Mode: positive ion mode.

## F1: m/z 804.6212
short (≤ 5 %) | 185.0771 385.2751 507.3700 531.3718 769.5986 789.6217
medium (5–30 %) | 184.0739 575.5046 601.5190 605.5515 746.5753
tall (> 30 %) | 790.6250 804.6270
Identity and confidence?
Best ion formula, uncertain: C46H88NNaO6P+. This ion alone may not settle the call. Eluted at 7.4 min.

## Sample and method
Organism or sample type: Rattus norvegicus
Preparation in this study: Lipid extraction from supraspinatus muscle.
Material: supraspinatus muscle
Setting: left shoulder
Time: 60 days after surgery
Health: rotator cuff tear
Project: Metabolomics Workbench ST000666 - GNPS - Rat Rotator Cuff Lipidomics
Repository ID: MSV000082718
